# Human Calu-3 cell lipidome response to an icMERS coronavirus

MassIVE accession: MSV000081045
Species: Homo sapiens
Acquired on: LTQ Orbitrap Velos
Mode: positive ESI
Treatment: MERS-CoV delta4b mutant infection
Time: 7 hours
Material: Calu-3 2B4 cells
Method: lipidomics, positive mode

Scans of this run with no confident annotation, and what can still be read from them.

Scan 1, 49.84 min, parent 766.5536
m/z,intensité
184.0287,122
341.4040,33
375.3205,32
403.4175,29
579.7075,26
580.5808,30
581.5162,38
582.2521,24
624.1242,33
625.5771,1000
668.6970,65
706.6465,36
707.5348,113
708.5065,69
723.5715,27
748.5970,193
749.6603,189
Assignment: Tentative composition C40H81NO10P+.

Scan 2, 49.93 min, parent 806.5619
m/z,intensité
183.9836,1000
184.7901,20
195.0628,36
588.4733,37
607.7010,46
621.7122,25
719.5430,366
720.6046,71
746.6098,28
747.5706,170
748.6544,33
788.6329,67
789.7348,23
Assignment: Tentative composition C46H81NO8P+. Much of the strong signal is not assigned to this ion.

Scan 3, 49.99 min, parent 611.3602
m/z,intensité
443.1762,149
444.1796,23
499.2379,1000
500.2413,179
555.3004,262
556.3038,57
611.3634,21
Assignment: Tentative composition C40H52O3P+. Confidence 0.66.
Peak formulas, by exact mass: 611.3634 = precursor | 555.3004 = C36H44O3P+ (loss of C4H8) | 499.2379 = C32H36O3P+ | 443.1762 = C28H28O3P+
Possible structures for C40H51O3P [M+H]+ (probability): CC(C)(C)c1ccc(OP(Oc2ccc(-c3ccccc3)cc2)Oc2ccc(C(C)(C)C)cc2C(C)(C)C)c(C(C)(C)C)c1 (in silico), p=0.10 | none of these, p=0.90

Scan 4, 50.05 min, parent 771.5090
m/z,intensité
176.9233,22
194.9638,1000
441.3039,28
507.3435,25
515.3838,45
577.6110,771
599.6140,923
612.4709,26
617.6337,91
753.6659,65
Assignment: Tentative composition C40H77NaO10P+. This ion alone may not settle the call. Much of the strong signal is not assigned to this ion.

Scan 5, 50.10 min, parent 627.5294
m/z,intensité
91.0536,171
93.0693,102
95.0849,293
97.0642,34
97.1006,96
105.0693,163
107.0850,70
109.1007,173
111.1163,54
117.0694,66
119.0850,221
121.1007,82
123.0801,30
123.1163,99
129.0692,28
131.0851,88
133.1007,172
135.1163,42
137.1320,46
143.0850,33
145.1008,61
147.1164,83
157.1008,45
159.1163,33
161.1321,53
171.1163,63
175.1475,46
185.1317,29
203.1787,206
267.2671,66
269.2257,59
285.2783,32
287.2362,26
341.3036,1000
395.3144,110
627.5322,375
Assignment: Tentative composition C41H71O4+.
Peak formulas, by exact mass: 627.5322 = precursor | 395.3144 = C24H43O4+ | 341.3036 = C21H41O3+ | 269.2257 = C20H29+ | 267.2671 = C18H35O+ | 203.1787 = C15H23+ | 175.1475 = C13H19+ | 171.1163 = C13H15+ | 161.1321 = C12H17+ | 157.1008 = C12H13+ | 147.1164 = C11H15+ | 145.1008 = C11H13+ | 137.1320 = C10H17+ | 135.1163 = C10H15+ | 133.1007 = C10H13+ | 131.0851 = C10H11+ | 123.1163 = C9H15+ | 121.1007 = C9H13+ | 119.0850 = C9H11+ | 117.0694 = C9H9+ | 111.1163 = C8H15+ | 109.1007 = C8H13+ | 107.0850 = C8H11+ | 105.0693 = C8H9+ | 97.1006 = C7H13+ | 95.0849 = C7H11+ | 93.0693 = C7H9+ | 91.0536 = C7H7+

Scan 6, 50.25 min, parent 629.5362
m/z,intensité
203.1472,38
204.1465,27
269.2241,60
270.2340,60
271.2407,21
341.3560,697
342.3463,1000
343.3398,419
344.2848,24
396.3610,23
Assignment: Tentative composition C41H71O4+. The selected precursor is its M+2 isotope peak.

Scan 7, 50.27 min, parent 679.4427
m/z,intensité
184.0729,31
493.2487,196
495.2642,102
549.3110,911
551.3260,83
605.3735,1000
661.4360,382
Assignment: Precursor loses H2O to 661.4360. Ranked ion formulas (unconfirmed): C44H59N2O4+ 0.47.

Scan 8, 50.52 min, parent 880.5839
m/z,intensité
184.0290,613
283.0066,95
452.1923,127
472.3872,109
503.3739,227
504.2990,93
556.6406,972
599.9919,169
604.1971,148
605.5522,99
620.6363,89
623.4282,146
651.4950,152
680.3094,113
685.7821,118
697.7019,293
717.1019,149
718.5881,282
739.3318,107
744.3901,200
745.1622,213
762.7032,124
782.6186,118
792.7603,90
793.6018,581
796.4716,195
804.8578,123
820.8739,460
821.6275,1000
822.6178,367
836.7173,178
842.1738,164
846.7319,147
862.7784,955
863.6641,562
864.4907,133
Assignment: Tentative composition C45H87NO13P+. This scan alone may not settle the call.

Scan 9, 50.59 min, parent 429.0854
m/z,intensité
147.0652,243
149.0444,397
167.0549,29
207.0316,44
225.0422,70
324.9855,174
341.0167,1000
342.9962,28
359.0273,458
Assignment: Likely siloxane background ion. Confidence 0.95.

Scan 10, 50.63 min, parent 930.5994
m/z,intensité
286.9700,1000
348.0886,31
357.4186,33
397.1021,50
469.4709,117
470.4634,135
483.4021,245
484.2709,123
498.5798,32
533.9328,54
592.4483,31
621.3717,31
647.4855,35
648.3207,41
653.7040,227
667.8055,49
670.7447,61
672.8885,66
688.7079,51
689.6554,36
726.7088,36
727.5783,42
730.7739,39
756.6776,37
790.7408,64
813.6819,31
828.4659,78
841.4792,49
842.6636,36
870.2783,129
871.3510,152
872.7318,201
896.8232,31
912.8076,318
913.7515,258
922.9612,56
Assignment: Tentative composition C49H89NO13P+. This scan alone may not settle the call.

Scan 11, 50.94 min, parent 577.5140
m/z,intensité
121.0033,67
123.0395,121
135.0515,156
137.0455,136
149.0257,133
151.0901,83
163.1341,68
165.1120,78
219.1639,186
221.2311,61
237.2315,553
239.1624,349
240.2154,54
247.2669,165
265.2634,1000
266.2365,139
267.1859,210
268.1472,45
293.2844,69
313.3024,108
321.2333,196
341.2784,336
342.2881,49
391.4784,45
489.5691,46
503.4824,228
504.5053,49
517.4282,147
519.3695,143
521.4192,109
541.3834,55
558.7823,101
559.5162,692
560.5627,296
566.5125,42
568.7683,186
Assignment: Ion formula C37H69O4+; adduct and structure open. This scan alone may not settle the call.

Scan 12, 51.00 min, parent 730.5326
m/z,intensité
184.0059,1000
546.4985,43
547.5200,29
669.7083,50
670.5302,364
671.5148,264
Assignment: Tentative composition C40H77NO8P+. This scan alone may not settle the call. Confidence 0.76.
Peak formulas, by exact mass: 546.4985 = C32H69NO3P+

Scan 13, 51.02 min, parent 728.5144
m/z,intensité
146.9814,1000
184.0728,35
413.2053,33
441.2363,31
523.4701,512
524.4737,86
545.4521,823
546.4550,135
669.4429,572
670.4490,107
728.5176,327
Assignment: C38H76NNaO8P+; most likely C38H76NO8P as [M+Na]+. No structure assigned. Confidence 0.90.
Peak formulas, by exact mass: 728.5176 = precursor | 669.4429 = C35H67NaO8P+ (loss of C3H9N) | 545.4521 = C33H62NaO4+ | 146.9814 = C2H5NaO4P+

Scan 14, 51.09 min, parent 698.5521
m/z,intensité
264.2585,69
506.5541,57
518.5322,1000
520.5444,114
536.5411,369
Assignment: Ion formula C40H76NO8+; adduct and structure open. This scan alone may not settle the call.

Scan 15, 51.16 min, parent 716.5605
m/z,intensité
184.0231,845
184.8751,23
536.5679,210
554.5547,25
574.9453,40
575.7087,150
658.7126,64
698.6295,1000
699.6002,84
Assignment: Tentative composition C40H78NO9+. This scan alone may not settle the call. Much of the strong signal is not assigned to this ion.

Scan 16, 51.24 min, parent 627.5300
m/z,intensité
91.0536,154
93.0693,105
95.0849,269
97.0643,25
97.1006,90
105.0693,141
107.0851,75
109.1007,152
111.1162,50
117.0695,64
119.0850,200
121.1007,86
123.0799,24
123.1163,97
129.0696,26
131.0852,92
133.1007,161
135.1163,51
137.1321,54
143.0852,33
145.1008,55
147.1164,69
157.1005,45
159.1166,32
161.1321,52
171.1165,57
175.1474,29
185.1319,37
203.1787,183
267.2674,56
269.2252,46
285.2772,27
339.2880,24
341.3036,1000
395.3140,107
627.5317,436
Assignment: Tentative composition C41H71O4+.
Peak formulas, by exact mass: 627.5317 = precursor | 395.3140 = C24H43O4+ | 341.3036 = C21H41O3+ | 269.2252 = C20H29+ | 267.2674 = C18H35O+ | 203.1787 = C15H23+ | 171.1165 = C13H15+ | 161.1321 = C12H17+ | 157.1005 = C12H13+ | 147.1164 = C11H15+ | 145.1008 = C11H13+ | 137.1321 = C10H17+ | 135.1163 = C10H15+ | 133.1007 = C10H13+ | 131.0852 = C10H11+ | 123.1163 = C9H15+ | 121.1007 = C9H13+ | 119.0850 = C9H11+ | 117.0695 = C9H9+ | 111.1162 = C8H15+ | 109.1007 = C8H13+ | 107.0851 = C8H11+ | 105.0693 = C8H9+ | 97.1006 = C7H13+ | 95.0849 = C7H11+ | 93.0693 = C7H9+ | 91.0536 = C7H7+
